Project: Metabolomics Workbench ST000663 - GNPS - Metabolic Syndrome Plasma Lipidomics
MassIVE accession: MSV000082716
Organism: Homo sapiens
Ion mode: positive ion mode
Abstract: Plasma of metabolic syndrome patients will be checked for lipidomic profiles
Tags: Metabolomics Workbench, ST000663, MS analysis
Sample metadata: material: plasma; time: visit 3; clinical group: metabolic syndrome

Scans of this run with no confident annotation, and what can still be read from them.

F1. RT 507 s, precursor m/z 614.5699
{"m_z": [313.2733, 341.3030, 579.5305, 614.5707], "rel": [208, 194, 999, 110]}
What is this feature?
Ion formula C37H76NO5+; adduct and structure open. This scan alone may not settle the call.

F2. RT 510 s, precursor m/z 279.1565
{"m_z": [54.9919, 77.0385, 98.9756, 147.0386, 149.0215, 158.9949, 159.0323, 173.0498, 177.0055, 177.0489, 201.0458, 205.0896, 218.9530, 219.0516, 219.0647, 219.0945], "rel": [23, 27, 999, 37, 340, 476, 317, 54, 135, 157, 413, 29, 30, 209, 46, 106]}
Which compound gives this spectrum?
Reads as calcium adduct ion (CaC10H27N2O4+). Confidence 0.73.

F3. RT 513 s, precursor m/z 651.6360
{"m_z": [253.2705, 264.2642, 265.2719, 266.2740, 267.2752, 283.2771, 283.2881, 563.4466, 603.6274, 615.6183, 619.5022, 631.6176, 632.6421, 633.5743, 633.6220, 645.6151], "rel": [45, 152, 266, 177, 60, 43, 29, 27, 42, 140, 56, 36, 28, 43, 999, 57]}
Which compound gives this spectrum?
Tentative composition C41H83N2O3+. This ion alone may not settle the call.

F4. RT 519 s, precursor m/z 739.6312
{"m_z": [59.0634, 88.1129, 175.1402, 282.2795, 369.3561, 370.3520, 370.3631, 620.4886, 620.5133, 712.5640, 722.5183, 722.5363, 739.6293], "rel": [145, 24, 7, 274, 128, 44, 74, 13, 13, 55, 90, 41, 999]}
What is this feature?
Tentative composition C47H83N2O4+. This ion alone may not settle the call.

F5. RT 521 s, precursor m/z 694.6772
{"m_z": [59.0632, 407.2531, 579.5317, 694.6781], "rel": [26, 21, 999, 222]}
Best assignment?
Reads as inorganic or metal-containing ion. Confidence 0.80.

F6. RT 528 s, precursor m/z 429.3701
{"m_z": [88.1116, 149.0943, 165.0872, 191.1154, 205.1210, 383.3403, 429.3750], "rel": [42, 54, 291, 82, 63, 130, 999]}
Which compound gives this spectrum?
Ion formula C29H49O2+; adduct and structure open. This scan alone may not settle the call.

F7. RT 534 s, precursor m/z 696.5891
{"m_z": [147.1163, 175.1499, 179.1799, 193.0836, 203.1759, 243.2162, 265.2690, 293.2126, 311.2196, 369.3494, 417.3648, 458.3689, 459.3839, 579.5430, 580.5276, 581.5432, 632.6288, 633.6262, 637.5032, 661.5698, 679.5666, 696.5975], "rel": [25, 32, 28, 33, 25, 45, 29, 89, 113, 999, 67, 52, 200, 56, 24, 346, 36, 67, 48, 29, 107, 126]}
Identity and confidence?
C45H78NO4+; most likely C45H74O4 as [M+NH4]+. No structure assigned. Class: Steroids and steroid derivatives. This scan alone may not settle the call. Confidence 0.90.
Assigned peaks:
- 293.2126 C18H29O3+
- 311.2196 C18H31O4+
- 369.3494 C27H45+
- 459.3839 C30H51O3+
- 679.5666 C45H75O4+ (loss of NH3)
- 696.5975 C45H78NO4+ (precursor)

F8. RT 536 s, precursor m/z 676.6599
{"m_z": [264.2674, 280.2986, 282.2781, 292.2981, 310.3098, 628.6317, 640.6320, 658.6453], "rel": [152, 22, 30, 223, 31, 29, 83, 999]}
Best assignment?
Tentatively the lipid Cer 44:2;O2 (C44H85NO3, [M+H]+). Confidence 0.58.
Assigned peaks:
- 264.2674 C18H34N+
- 292.2981 C20H38N+
- 658.6453 C44H84NO2+ (loss of H2O)

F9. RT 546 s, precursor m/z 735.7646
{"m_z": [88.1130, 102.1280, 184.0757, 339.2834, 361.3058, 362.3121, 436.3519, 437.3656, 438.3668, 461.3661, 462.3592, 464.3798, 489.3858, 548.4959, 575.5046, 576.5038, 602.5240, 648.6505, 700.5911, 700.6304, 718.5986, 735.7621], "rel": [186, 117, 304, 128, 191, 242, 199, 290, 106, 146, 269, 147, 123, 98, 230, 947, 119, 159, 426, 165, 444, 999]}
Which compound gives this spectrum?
Low-mass fragments fit 102.1280 C6H16N+, 88.1130 C5H14N+.

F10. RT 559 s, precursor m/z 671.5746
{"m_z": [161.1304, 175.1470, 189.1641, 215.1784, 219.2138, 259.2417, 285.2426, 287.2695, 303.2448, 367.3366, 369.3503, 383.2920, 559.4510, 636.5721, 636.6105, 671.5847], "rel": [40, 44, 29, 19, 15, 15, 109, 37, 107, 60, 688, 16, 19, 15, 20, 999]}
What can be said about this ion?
Probably CE 20:5, C47H74O2, as [M+H]+. Confidence 0.72.
Assigned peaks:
- 175.1470 C13H19+
- 189.1641 C14H21+
- 367.3366 C27H43+
- 369.3503 C27H45+

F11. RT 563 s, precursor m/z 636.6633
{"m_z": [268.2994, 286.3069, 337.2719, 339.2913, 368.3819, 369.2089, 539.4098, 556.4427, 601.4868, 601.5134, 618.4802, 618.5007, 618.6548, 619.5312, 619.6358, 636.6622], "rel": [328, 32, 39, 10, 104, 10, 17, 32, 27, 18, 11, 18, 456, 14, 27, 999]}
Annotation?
C42H86NO2+; most likely C42H85NO2 as [M+H]+. No structure assigned. This scan alone may not settle the call. Confidence 0.83.
Assigned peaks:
- 268.2994 C18H38N+
- 618.6548 C42H84NO+ (loss of H2O)
- 619.6358 C42H83O2+ (loss of NH3)
- 636.6622 C42H86NO2+ (precursor)
Ranked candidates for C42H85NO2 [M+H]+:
- N-[(2S,3R)-3-hydroxyoctadecan-2-yl]tetracosanamide, CCCCCCCCCCCCCCCCCCCCCCCC(=O)NC(C)C(O)CCCCCCCCCCCCCCC (17%)
- N-(1-hydroxyoctadecan-2-yl)tetracosanamide, CCCCCCCCCCCCCCCCCCCCCCCC(=O)NC(CO)CCCCCCCCCCCCCCCC (6%)
- none of these (77%)

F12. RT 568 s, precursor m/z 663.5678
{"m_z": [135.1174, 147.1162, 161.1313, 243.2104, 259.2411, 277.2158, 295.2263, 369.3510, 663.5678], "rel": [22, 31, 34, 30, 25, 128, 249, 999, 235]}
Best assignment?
C45H75O3+; most likely C45H74O3 as [M+H]+. No structure assigned. Class: Steroids and steroid derivatives. Confidence 1.00.
Assigned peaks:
- 277.2158 C18H29O2+
- 295.2263 C18H31O3+
- 369.3510 C27H45+
- 663.5678 C45H75O3+ (precursor)
Ranked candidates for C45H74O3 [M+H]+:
- CCCCCc1oc(CCCCCCC(=O)OC2CCC3(C)C(=CCC4C3CCC3(C)C(C(C)CCCC(C)C)CCC43)C2)c(C)c1C (14%)
- none of these (86%)

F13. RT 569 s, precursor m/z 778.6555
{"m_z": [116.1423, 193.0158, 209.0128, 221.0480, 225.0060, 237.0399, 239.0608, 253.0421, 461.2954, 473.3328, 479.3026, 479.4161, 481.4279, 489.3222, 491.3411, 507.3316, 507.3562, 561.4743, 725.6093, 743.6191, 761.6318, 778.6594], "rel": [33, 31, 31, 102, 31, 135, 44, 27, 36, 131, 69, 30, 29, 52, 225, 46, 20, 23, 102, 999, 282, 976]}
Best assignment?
Mass differences fit NH3 to 761.6318, H2O + NH3 to 743.6191.

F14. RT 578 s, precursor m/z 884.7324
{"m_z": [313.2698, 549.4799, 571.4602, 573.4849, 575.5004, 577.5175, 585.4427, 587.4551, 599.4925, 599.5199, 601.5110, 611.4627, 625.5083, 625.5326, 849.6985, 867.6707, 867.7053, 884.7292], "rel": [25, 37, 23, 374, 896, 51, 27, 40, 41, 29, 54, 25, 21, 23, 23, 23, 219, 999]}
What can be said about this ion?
Tentative composition C55H98NO7+.
Assigned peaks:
- 573.4849 C37H65O4+
- 575.5004 C37H67O4+
- 577.5175 C37H69O4+
- 867.7053 C55H95O7+ (loss of NH3)
- 884.7292 C55H98NO7+ (precursor)

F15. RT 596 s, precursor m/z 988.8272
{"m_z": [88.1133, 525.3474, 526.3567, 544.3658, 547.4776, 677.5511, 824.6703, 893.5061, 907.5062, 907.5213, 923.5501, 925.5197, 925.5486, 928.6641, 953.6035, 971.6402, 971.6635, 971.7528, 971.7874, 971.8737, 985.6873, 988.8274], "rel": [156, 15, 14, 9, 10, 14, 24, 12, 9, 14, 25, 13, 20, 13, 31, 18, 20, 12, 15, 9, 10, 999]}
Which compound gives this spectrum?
Tentative composition C64H110NO6+. Confidence 0.61.
Assigned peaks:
- 544.3658 C32H50NO6+
- 677.5511 C45H73O4+
- 988.8274 C64H110NO6+ (precursor)
